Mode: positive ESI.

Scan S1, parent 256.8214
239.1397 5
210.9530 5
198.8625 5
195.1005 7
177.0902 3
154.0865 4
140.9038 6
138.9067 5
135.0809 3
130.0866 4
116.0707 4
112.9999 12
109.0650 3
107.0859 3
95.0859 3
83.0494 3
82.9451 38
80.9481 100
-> Reads as inorganic or metal-containing ion. This scan alone may not settle the call. RT 40 s.

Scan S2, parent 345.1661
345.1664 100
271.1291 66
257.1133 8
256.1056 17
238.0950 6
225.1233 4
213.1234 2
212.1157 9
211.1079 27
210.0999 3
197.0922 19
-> C15H25N2O7+; most likely C15H24N2O7 as [M+H]+. No structure assigned. Class: Carboxylic acids and derivatives. RT 41 s.
Peak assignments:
  m/z 197.0922 C9H13N2O3+ loss of C6H12O4
  m/z 211.1079 C10H15N2O3+ loss of C5H10O4
  m/z 212.1157 C10H16N2O3+•
  m/z 225.1233 C11H17N2O3+ loss of C4H8O4
  m/z 256.1056 C11H16N2O5+•
  m/z 257.1133 C11H17N2O5+ loss of C4H8O2
  m/z 271.1291 C12H19N2O5+ loss of C3H6O2
  m/z 345.1664 C15H25N2O7+ (precursor)

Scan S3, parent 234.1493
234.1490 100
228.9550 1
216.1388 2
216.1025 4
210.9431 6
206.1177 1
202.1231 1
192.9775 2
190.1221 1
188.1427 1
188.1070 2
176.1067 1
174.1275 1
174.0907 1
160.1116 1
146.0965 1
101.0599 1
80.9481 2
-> Composition C14H20NO2+; not identified further. This scan alone may not settle the call. RT 42 s.

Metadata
Source given for the study: environmental samples
Acquired on: Q Exactive
Study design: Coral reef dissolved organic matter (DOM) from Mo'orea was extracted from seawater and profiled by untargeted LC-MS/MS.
Setting: coral reef, Mo'orea
Material: seawater DOM (PPL extract)
Method: Q Exactive LC-MS/MS, PPL extract
Dataset: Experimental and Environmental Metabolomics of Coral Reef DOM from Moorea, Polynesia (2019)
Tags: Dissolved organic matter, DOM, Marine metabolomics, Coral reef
